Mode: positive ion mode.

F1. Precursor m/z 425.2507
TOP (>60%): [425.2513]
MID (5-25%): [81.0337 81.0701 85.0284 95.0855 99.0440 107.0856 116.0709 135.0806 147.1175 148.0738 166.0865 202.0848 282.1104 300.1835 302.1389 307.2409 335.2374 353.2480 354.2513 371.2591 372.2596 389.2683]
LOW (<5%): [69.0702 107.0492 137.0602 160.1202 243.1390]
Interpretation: Low-mass fragments fit 147.1175 C11H15+, 137.0602 C8H9O2+, 135.0806 C9H11O+, 116.0709 C5H10NO2+, 107.0856 C8H11+, 107.0492 C7H7O+, 99.0440 C5H7O2+, 95.0855 C7H11+, 85.0284 C4H5O2+, 81.0701 C6H9+, 81.0337 C5H5O+, 69.0702 C5H9+. tR 3.7 min.

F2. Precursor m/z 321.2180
TOP (>60%): [196.1339 [C11H18NO2+]]
HIGH (25-60%): [136.1125 [C9H14N+]]
MID (5-25%): [91.8893 95.0857 [C7H11+] 126.0918 [C7H12NO+] 178.1231 [C11H16NO+] 197.1373 261.1963 [C16H25N2O+] 321.2180 [C18H29N2O3+ precursor]]
LOW (<5%): [55.0548 [C4H7+] 57.0340 81.0701 83.0857 [C6H11+] 91.0544 95.0492 105.0700 119.0857 121.1017 134.0967 137.1159 147.0444 196.0983 259.1695 303.2318]
Interpretation: Best ion formula, uncertain: C18H29N2O3+. (p = 0.81). tR 3.8 min.

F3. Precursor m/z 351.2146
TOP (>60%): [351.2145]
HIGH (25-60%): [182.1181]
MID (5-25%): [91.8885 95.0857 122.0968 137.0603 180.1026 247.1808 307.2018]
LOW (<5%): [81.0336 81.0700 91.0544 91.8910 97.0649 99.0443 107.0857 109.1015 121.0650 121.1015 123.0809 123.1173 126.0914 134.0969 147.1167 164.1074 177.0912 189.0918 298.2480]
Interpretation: The ion is C18H32NaO5+. Another ion of the same compound would help confirm this. tR 3.7 min.

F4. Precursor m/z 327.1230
TOP (>60%): [123.0443 [C7H7O2+]]
HIGH (25-60%): [163.0754 [C10H11O2+]]
MID (5-25%): [81.0702 [C6H9+] 93.0700 [C7H9+] 95.0857 [C7H11+] 99.0805 [C6H11O+] 107.0493 [C7H7O+] 107.0855 [C8H11+] 109.1014 [C8H13+] 119.0858 [C9H11+] 121.1014 [C9H13+] 123.0808 [C8H11O+] 124.0479 130.0655 133.1017 [C10H13+] 136.0397 137.0604 [C8H9O2+] 145.1017 [C11H13+] 148.0761 149.0600 [C9H9O2+] 149.0965 [C10H13O+] 164.0789 165.0548 [C9H9O3+] 166.0864 168.1022 202.0846 291.1960 293.2109]
Interpretation: Best ion formula, uncertain: C19H19O5+. (p = 0.80). tR 3.8 min.

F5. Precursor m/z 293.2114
TOP (>60%): [168.1021]
HIGH (25-60%): [81.0700 [C6H9+] 93.0700 [C7H9+] 95.0857 [C7H11+] 145.1015 [C11H13+] 275.2006 [C18H27O2+] 277.2166 293.2113 [C18H29O3+ precursor]]
MID (5-25%): [55.0548 [C4H7+] 67.0546 [C5H7+] 69.0703 [C5H9+] 79.0545 [C6H7+] 83.0858 [C6H11+] 97.1014 [C7H13+] 99.0807 [C6H11O+] 107.0856 [C8H11+] 108.0809 109.1013 [C8H13+] 119.0858 [C9H11+] 121.1015 [C9H13+] 125.0964 [C8H13O+] 133.1016 [C10H13+] 135.1171 [C10H15+] 151.1120 [C10H15O+] 161.1329 [C12H17+] 163.1119 [C11H15O+] 181.0861 [C10H13O3+] 257.1903 [C18H25O+]]
Interpretation: The ion is C18H29O3+. Class: Fatty Acyls. (p = 1.00). tR 3.7 min.

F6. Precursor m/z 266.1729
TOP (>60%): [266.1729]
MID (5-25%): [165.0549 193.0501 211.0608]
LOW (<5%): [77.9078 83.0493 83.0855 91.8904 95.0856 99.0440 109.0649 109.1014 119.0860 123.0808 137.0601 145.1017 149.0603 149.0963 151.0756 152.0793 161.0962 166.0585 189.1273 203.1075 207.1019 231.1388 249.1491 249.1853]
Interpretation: Low-mass fragments fit 109.1014 C8H13+, 99.0440 C5H7O2+, 95.0856 C7H11+, 83.0855 C6H11+, 83.0493 C5H7O+. tR 3.8 min.

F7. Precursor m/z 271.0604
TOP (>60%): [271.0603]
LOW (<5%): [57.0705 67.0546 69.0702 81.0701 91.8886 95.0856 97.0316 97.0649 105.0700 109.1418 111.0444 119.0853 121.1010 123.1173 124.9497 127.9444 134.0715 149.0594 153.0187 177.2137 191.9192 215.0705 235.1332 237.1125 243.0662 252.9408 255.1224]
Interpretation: Best ion formula, uncertain: C15H11O5+. tR 3.8 min.

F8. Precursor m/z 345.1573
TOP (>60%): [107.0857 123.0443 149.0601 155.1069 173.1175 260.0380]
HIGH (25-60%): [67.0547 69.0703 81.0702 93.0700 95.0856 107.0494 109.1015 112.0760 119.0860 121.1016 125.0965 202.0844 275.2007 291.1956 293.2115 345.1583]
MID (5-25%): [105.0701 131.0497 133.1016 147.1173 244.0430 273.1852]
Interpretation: Low-mass fragments fit 173.1175 C9H17O3+, 155.1069 C9H15O2+, 147.1173 C11H15+, 133.1016 C10H13+, 125.0965 C8H13O+, 123.0443 C7H7O2+, 121.1016 C9H13+, 119.0860 C9H11+, 112.0760 C6H10NO+, 109.1015 C8H13+, 107.0857 C8H11+, 107.0494 C7H7O+, 105.0701 C8H9+, 95.0856 C7H11+, 93.0700 C7H9+, 81.0702 C6H9+, 69.0703 C5H9+, 67.0547 C5H7+. tR 3.7 min.

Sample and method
Sample origin: Homo sapiens
MS platform: Q Exactive
Preparation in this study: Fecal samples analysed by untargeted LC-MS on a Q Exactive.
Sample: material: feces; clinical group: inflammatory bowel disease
Study: IBD Stool Samples Metabolomics
